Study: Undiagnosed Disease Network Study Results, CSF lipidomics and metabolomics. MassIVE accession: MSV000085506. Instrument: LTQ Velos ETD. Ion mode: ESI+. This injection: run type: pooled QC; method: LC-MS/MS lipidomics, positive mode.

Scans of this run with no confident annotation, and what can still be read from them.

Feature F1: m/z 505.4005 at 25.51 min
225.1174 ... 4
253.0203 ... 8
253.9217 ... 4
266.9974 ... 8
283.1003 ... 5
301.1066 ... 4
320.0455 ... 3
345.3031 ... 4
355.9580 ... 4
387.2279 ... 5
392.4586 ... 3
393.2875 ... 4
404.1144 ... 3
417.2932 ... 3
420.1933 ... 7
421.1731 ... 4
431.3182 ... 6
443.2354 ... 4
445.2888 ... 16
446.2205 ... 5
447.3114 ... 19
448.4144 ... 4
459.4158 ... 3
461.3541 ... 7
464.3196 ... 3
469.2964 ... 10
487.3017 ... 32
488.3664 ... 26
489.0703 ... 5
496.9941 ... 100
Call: Tentative composition C30H53N2O4+. A better scan would help confirm this. Much of the strong signal is not assigned to this ion.

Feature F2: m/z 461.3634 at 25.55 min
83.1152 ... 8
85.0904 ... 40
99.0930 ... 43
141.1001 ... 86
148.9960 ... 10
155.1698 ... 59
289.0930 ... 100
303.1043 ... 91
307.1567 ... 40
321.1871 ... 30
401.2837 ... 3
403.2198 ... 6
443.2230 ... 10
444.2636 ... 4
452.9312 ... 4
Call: Composition C29H49O4+; not identified further. A better scan would help confirm this. Much of the strong signal is not assigned to this ion.

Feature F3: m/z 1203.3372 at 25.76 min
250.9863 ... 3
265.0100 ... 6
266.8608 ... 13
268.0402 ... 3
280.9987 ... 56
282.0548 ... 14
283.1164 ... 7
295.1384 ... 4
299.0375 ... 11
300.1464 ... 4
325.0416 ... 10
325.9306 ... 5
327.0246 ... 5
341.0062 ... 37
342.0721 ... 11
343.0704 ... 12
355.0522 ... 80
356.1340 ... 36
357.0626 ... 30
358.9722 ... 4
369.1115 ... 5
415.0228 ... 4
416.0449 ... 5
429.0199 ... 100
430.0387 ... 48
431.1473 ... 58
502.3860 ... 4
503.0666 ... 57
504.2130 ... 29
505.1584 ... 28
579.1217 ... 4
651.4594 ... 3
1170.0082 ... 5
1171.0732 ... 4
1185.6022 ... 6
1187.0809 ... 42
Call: Likely siloxane background ion. A better scan would help confirm this.

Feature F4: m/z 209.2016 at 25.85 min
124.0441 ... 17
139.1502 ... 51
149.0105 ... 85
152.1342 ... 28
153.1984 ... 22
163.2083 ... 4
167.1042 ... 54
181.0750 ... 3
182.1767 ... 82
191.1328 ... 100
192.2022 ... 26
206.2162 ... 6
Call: Composition C13H25N2+; not identified further. A better scan would help confirm this. Much of the strong signal is not assigned to this ion.

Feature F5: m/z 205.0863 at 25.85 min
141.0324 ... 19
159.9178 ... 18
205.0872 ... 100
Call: Composition C12H13O3+; not identified further. A better scan would help confirm this.

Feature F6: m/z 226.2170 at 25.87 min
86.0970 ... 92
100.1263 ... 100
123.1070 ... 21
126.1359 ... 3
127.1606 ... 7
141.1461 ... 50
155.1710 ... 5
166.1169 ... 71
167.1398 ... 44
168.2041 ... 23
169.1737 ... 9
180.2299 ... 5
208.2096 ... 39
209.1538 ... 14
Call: Tentative composition C14H28NO+. Much of the strong signal is not assigned to this ion.

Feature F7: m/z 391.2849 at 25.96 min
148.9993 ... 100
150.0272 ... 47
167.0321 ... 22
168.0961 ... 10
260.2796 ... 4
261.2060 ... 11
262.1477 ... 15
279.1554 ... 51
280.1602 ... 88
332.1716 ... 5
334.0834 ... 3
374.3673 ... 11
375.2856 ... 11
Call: Tentative composition C24H39O4+. Much of the strong signal is not assigned to this ion.

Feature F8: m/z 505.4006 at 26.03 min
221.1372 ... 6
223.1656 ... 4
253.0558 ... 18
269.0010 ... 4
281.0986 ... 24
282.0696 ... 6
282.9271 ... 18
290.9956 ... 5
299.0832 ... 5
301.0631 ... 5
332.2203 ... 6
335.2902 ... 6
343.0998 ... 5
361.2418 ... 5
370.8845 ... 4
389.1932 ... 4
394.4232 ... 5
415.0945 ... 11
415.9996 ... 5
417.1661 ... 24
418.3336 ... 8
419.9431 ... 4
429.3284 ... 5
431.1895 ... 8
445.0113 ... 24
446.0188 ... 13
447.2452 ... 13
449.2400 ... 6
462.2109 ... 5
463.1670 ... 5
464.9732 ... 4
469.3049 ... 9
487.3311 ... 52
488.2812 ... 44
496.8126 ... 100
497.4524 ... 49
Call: Tentative composition C30H53N2O4+. A better scan would help confirm this. Much of the strong signal is not assigned to this ion.

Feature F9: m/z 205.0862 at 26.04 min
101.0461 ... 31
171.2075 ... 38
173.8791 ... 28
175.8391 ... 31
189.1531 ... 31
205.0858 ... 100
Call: Tentative composition C12H13O3+. A better scan would help confirm this.

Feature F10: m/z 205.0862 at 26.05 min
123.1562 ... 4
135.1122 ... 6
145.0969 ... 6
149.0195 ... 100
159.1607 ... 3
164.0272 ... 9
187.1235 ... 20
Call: Tentative composition C12H13O3+. Much of the strong signal is not assigned to this ion.

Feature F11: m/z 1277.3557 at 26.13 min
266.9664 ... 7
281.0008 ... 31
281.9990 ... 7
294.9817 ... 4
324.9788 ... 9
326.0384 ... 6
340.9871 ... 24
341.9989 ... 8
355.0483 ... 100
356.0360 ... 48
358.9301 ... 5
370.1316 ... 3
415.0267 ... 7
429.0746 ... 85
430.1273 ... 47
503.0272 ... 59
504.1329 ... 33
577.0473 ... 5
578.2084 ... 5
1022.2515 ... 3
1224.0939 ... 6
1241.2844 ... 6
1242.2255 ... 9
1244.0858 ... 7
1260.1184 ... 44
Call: Likely siloxane background ion. A better scan would help confirm this.

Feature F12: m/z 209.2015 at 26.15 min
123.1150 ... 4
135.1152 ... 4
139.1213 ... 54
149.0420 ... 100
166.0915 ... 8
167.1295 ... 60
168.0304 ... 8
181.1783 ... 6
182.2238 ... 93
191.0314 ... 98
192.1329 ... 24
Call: Composition C13H25N2+; not identified further. A better scan would help confirm this. Much of the strong signal is not assigned to this ion.

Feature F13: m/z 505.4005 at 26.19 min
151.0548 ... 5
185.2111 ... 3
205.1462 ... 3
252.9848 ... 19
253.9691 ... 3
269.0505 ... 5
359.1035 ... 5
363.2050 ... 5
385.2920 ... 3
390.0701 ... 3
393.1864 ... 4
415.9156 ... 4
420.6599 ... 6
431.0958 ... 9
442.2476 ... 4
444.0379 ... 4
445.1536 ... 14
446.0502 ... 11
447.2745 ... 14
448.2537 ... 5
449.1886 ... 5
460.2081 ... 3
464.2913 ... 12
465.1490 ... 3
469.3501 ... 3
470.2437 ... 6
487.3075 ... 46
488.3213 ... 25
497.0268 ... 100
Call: Tentative composition C30H53N2O4+. A better scan would help confirm this.

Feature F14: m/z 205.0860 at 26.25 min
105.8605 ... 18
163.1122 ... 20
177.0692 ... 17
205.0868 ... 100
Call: Tentative composition C12H13O3+.

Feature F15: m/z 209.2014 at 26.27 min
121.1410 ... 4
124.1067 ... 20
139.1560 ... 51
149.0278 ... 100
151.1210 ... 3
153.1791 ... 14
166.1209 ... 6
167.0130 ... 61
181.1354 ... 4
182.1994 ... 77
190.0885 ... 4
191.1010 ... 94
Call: Composition C13H25N2+; not identified further. A better scan would help confirm this. Much of the strong signal is not assigned to this ion.

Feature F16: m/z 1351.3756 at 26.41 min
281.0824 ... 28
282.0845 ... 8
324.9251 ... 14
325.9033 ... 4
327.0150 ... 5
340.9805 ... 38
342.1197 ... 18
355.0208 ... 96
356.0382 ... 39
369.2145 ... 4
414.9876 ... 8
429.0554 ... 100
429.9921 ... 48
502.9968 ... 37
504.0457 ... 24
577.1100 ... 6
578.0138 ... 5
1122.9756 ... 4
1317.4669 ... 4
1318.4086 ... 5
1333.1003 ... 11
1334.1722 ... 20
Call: Likely siloxane background ion. A better scan would help confirm this.
